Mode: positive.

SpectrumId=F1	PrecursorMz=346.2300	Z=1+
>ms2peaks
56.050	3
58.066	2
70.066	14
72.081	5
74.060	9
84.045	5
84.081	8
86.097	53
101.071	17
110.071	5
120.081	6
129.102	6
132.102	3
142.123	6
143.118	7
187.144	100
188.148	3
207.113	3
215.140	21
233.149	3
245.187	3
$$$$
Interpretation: Low-mass fragments fit 143.118 C7H15N2O+, 142.123 C8H16NO+, 120.081 C8H10N+, 110.071 C5H8N3+, 101.071 C4H9N2O+, 86.097 C5H12N+, 84.081 C5H10N+, 84.045 C4H6NO+, 74.060 C3H8NO+, 70.066 C4H8N+. Commonly read as 86.097 (leucine or isoleucine immonium), though other structures fit. It comes off at 160 s.

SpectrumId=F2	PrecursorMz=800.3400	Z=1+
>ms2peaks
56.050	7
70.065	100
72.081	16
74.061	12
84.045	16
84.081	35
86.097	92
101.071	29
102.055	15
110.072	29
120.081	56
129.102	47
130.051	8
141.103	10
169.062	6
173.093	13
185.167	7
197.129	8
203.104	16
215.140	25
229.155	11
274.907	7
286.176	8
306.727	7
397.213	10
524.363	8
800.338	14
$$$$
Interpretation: Low-mass fragments fit 173.093 C7H13N2O3+, 141.103 C7H13N2O+, 130.051 C5H8NO3+, 120.081 C8H10N+, 110.072 C5H8N3+, 102.055 C4H8NO2+, 101.071 C4H9N2O+, 86.097 C5H12N+, 84.081 C5H10N+, 84.045 C4H6NO+, 74.061 C3H8NO+, 72.081 C4H10N+, 70.065 C4H8N+, 56.050 C3H6N+. Commonly read as 120.081 (phenylalanine immonium), 110.072 (histidine immonium), 86.097 (leucine or isoleucine immonium), though other structures fit. It comes off at 163 s.

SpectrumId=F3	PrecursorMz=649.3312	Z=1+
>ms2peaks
70.066	54 = C4H8N+
72.081	100 = C4H10N+
74.060	5 = C3H8NO+
84.045	13 = C4H6NO+
84.081	20 = C5H10N+
86.097	45 = C5H12N+
87.056	7 = C3H7N2O+
101.071	6 = C4H9N2O+
102.055	8 = C4H8NO2+
104.053	5
110.072	13 = C5H8N3+
120.081	48 = C8H10N+
129.102	42
136.076	5 = C8H10NO+
144.077	7 = C5H10N3O2+
157.097	22 = C7H13N2O2+
169.097	8 = C8H13N2O2+
172.072	13 = C6H10N3O3+
177.103	8 = C10H13N2O+
183.150	7 = C10H19N2O+
187.109	8 = C8H15N2O3+
203.103	5 = C8H15N2O4+
205.097	5 = C11H13N2O2+
211.145	5 = C11H19N2O2+
214.118	9 = C9H16N3O3+
215.140	5 = C10H19N2O3+
223.109	8 = C11H15N2O3+
226.119	7 = C10H16N3O3+
231.150	7 = C14H19N2O+
259.145	5 = C15H19N2O2+
271.140	7
274.119	6 = C14H16N3O3+
319.140	12
325.187	5
353.182	5
370.209	5
$$$$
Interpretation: C29H45N8O9+; most likely C29H44N8O9 as [M+H]+. No structure assigned. Estimated probability 0.84. It comes off at 163 s.

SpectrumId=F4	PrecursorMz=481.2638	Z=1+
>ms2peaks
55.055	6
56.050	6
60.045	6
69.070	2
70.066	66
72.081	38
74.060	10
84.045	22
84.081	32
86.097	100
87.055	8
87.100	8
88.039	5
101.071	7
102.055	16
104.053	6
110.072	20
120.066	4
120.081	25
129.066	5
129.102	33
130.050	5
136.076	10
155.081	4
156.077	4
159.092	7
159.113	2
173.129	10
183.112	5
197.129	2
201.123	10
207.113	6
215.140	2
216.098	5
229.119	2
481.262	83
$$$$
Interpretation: Low-mass fragments fit 173.129 C8H17N2O2+, 159.092 C10H11N2+, 136.076 C8H10NO+, 130.050 C5H8NO3+, 120.081 C8H10N+, 110.072 C5H8N3+, 102.055 C4H8NO2+, 101.071 C4H9N2O+, 88.039 C3H6NO2+, 87.055 C3H7N2O+, 86.097 C5H12N+, 84.081 C5H10N+, 84.045 C4H6NO+, 74.060 C3H8NO+, 72.081 C4H10N+, 70.066 C4H8N+, 60.045 C2H6NO+, 56.050 C3H6N+, 55.055 C4H7+. Commonly read as 120.081 (phenylalanine immonium), 110.072 (histidine immonium), 86.097 (leucine or isoleucine immonium), though other structures fit. It comes off at 165 s.

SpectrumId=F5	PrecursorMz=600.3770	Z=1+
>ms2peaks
70.066	84 = C4H8N+
72.081	53 = C4H10N+
84.045	19 = C4H6NO+
84.081	20 = C5H10N+
86.097	100 = C5H12N+
87.055	5
101.071	14
102.055	8 = C4H8NO2+
110.071	10
118.086	9 = C5H12NO2+
120.081	7 = C8H10N+
129.066	4
129.102	21
130.050	5 = C5H8NO3+
143.118	9
147.077	5
155.082	13
157.134	5
169.097	5
171.113	14
173.129	7
183.113	8
183.150	6
187.108	34
197.128	7
201.124	5
215.139	13
229.155	6
242.151	13
252.134	5
284.124	9
297.156	6 = C12H25O8+
299.171	9 = C12H27O8+
351.204	7
386.241	6 = C16H36NO9+
397.210	6
$$$$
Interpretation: Ion formula probably C31H54NO10+. This spectrum alone may not be enough to confirm it. Estimated probability 0.72. It comes off at 162 s.
Ranked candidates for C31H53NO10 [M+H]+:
epicoccamide C, CC(=O)OCC1OC(OCCCCCCCCCCCCCCC(C)C(O)=C2C(=O)C(C)N(C)C2=O)C(O)C(O)C1O (0.09)
Epicoccamide B, CC(=O)OC1C(O)C(CO)OC(OCCCCCCCCCCCCCCC(C)C(O)=C2C(=O)C(C)N(C)C2=O)C1O (0.05)
none of these (0.86)

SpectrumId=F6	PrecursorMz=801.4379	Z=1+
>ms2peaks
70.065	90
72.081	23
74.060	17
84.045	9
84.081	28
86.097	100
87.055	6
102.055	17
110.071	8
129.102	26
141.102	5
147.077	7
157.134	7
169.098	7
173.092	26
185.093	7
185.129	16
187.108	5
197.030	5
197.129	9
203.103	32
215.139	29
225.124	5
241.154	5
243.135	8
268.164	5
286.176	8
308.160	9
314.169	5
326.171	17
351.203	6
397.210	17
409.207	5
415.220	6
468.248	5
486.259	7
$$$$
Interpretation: Low-mass fragments fit 173.092 C7H13N2O3+, 157.134 C8H17N2O+, 147.077 C5H11N2O3+, 110.071 C5H8N3+, 102.055 C4H8NO2+, 87.055 C3H7N2O+, 86.097 C5H12N+, 84.081 C5H10N+, 84.045 C4H6NO+, 74.060 C3H8NO+, 72.081 C4H10N+, 70.065 C4H8N+. Commonly read as 86.097 (leucine or isoleucine immonium), 84.081 (lysine or pipecolate immonium), 70.065 (proline immonium), though other structures fit. It comes off at 164 s.

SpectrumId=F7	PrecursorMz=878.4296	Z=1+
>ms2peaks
50.031	5
70.065	100 = C4H8N+
72.081	14 = C4H10N+
84.045	10 = C4H6NO+
84.081	17 = C5H10N+
86.097	60 = C5H12N+
101.072	9 = C4H9N2O+
104.052	7
110.072	8 = C5H8N3+
129.102	13
130.106	7
136.076	88 = C8H10NO+
154.104	9
157.073	7
185.093	12 = C8H13N2O3+
193.098	8 = C10H13N2O2+
213.088	15 = C9H13N2O4+
221.092	8 = C11H13N2O3+
431.214	8
636.600	10
$$$$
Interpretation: C39H60N9O14+; most likely C39H59N9O14 as [M+H]+. No structure assigned. Estimated probability 0.72. It comes off at 164 s.

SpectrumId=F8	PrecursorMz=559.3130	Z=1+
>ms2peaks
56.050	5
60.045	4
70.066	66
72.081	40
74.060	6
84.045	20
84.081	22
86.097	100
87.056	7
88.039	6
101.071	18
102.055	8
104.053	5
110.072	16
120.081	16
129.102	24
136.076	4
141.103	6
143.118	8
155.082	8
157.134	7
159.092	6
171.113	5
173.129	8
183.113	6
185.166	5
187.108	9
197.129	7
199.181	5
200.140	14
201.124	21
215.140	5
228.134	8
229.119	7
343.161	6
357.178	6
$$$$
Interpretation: Formula candidates: C29H43N4O7+, score 0.17. Low-mass fragments fit 173.129 C8H17N2O2+, 159.092 C10H11N2+, 157.134 C8H17N2O+, 155.082 C7H11N2O2+, 143.118 C7H15N2O+, 141.103 C7H13N2O+, 120.081 C8H10N+, 110.072 C5H8N3+, 102.055 C4H8NO2+, 101.071 C4H9N2O+, 88.039 C3H6NO2+, 87.056 C3H7N2O+, 86.097 C5H12N+, 84.081 C5H10N+, 84.045 C4H6NO+, 74.060 C3H8NO+, 72.081 C4H10N+, 70.066 C4H8N+. Commonly read as 120.081 (phenylalanine immonium), 110.072 (histidine immonium), 86.097 (leucine or isoleucine immonium), though other structures fit. It comes off at 165 s.

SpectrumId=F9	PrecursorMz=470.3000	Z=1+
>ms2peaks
55.055	5 = C4H7+
56.050	5 = C3H6N+
60.045	7 = C2H6NO+
70.066	100 = C4H8N+
72.081	44 = C4H10N+
74.060	5 = C3H8NO+
84.045	17 = C4H6NO+
84.081	32 = C5H10N+
86.097	99 = C5H12N+
87.055	6 = C3H7N2O+
88.039	5 = C3H6NO2+
101.071	6 = C4H9N2O+
102.055	10 = C4H8NO2+
104.053	4
110.071	28 = C5H8N3+
116.071	17 = C5H10NO2+
120.081	16 = C8H10N+
129.102	37
136.076	7 = C8H10NO+
143.118	4 = C7H15N2O+
147.113	4 = C6H15N2O2+
155.082	7 = C7H11N2O2+
156.077	5 = C6H10N3O2+
157.134	6 = C8H17N2O+
159.113	4 = C7H15N2O2+
171.113	5 = C8H15N2O2+
173.129	4 = C8H17N2O2+
183.149	23 = C10H19N2O+
187.108	7 = C8H15N2O3+
201.123	4 = C9H17N2O3+
211.145	11 = C11H19N2O2+
214.155	4 = C10H20N3O2+
215.140	6 = C10H19N2O3+
226.119	6 = C10H16N3O3+
229.155	12 = C11H21N2O3+
286.177	15 = C13H24N3O4+ (loss of C9H16N2O2)
$$$$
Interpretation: C22H40N5O6+; most likely C22H39N5O6 as [M+H]+. No structure assigned. Likely class: Polypeptides. A better scan would help confirm this. Estimated probability 0.89. It comes off at 169 s.

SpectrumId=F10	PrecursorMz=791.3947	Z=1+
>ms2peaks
70.066	100 = C4H8N+
72.081	22 = C4H10N+
74.061	3
84.045	7 = C4H6NO+
84.081	5 = C5H10N+
86.097	40 = C5H12N+
87.056	2
101.071	3
102.055	8 = C4H8NO2+
110.072	7 = C5H8N3+
120.081	14 = C8H10N+
127.087	4 = C6H11N2O+
129.102	15
136.076	29 = C8H10NO+
141.102	4
155.082	2
169.098	3
173.093	18 = C7H13N2O3+
183.150	80 = C10H19N2O+
185.093	2
186.124	28 = C8H16N3O2+
187.072	10
201.087	3
201.123	4
211.145	35 = C11H19N2O2+
214.119	9 = C9H16N3O3+
233.164	4
252.135	3
265.118	7 = C13H17N2O4+
293.113	17
311.172	4
368.145	4
374.208	10 = C20H28N3O4+
503.250	3
578.281	10
666.831	2
$$$$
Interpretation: C36H55N8O12+; most likely C36H54N8O12 as [M+H]+. No structure assigned. Likely class: Polypeptides. Estimated probability 0.81. It comes off at 163 s.

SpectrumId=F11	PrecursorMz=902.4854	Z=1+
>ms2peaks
70.066	100 = C4H8N+
72.081	12 = C4H10N+
74.060	32 = C3H8NO+
84.045	13 = C4H6NO+
86.097	100 = C5H12N+
102.055	26 = C4H8NO2+
141.102	12 = C7H13N2O+
145.098	22 = C6H13N2O2+
157.098	16 = C7H13N2O2+
157.134	22 = C8H17N2O+
169.097	12 = C8H13N2O2+
173.092	55 = C7H13N2O3+
185.093	28 = C8H13N2O3+
185.129	29 = C9H17N2O2+
197.129	40 = C10H17N2O2+
201.088	21
207.098	12 = C7H15N2O5+
215.140	53 = C10H19N2O3+
225.124	25 = C11H17N2O3+
241.155	20 = C12H21N2O3+
243.134	27 = C11H19N2O4+
268.130	15
268.166	27 = C13H22N3O3+
286.176	31 = C13H24N3O4+
304.150	63 = C12H22N3O6+
308.160	30 = C15H22N3O4+
314.171	14 = C14H24N3O5+
326.173	39
344.183	12
375.188	30
379.200	14
397.210	33
415.218	24
468.247	19
486.259	24
528.304	7
$$$$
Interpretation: Ion formula probably C39H68N9O15+. Estimated probability 0.66. It comes off at 166 s.

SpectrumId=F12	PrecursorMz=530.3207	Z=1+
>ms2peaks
56.050	3
60.045	4
69.070	3
70.066	39 = C4H8N+
72.081	41 = C4H10N+
74.060	3
84.045	9 = C4H6NO+
84.081	13 = C5H10N+
86.097	100 = C5H12N+
87.055	3
87.100	4
101.071	4
102.055	7 = C4H8NO2+
110.071	8 = C5H8N3+
116.071	5 = C5H10NO2+
120.081	9 = C8H10N+
129.102	13
130.050	4 = C5H8NO3+
136.076	4
143.118	9 = C7H15N2O+
155.082	2
171.113	12 = C8H15N2O2+
173.129	3
185.129	2
185.165	6 = C10H21N2O+
187.108	3
199.108	2
199.181	13 = C11H23N2O+
201.124	5 = C9H17N2O3+
213.160	4
215.139	4
227.104	3
227.176	10 = C12H23N2O2+
229.156	3
270.182	3
304.149	5
$$$$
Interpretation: C24H44N5O8+; most likely C24H43N5O8 as [M+H]+. No structure assigned. A better scan would help confirm this. Estimated probability 0.79. It comes off at 168 s.

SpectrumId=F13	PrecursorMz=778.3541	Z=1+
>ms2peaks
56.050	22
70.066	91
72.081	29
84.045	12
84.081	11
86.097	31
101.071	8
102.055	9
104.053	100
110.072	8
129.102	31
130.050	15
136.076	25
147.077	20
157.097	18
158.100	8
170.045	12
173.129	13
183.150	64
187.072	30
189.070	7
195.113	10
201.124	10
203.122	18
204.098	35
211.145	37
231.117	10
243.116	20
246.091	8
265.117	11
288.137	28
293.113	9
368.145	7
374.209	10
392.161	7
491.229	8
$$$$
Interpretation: Low-mass fragments fit 157.097 C7H13N2O2+, 147.077 C5H11N2O3+, 136.076 C8H10NO+, 130.050 C5H8NO3+, 110.072 C5H8N3+, 102.055 C4H8NO2+, 101.071 C4H9N2O+, 86.097 C5H12N+, 84.081 C5H10N+, 84.045 C4H6NO+, 72.081 C4H10N+, 70.066 C4H8N+, 56.050 C3H6N+. Commonly read as 136.076 (tyrosine immonium), 86.097 (leucine or isoleucine immonium), 70.066 (proline immonium), though other structures fit. It comes off at 162 s.

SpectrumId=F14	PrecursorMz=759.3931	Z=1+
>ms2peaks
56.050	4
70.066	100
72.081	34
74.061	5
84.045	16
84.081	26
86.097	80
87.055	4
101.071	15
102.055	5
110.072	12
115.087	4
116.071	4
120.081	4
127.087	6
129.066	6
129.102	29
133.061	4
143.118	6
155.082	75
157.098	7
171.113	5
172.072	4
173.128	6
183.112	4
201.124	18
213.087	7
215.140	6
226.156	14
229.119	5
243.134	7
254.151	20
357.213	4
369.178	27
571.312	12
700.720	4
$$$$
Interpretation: Low-mass fragments fit 171.113 C8H15N2O2+, 157.098 C7H13N2O2+, 155.082 C7H11N2O2+, 143.118 C7H15N2O+, 129.066 C5H9N2O2+, 110.072 C5H8N3+, 101.071 C4H9N2O+, 86.097 C5H12N+, 84.081 C5H10N+, 84.045 C4H6NO+, 72.081 C4H10N+, 70.066 C4H8N+. Commonly read as 86.097 (leucine or isoleucine immonium), 84.081 (lysine or pipecolate immonium), 84.045 (glutamate or glutamine fragment), though other structures fit. It comes off at 161 s.

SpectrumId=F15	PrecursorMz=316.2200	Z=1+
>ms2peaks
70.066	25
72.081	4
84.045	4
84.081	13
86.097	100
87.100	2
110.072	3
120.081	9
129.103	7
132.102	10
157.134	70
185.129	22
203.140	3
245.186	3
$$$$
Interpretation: Low-mass fragments fit 132.102 C6H14NO2+, 86.097 C5H12N+, 84.081 C5H10N+, 70.066 C4H8N+. Commonly read as 86.097 (leucine or isoleucine immonium), 70.066 (proline immonium), though other structures fit. It comes off at 164 s.

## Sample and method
Source: Mus musculus
Mass spectrometer: Q Exactive
Preparation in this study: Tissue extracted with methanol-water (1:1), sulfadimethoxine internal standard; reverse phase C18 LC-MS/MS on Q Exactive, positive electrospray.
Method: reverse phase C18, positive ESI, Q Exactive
Extract: methanol-water (1:1)
Study: ABX 3D Mouse Plates 1-16
Keywords: 3DMouse
MassIVE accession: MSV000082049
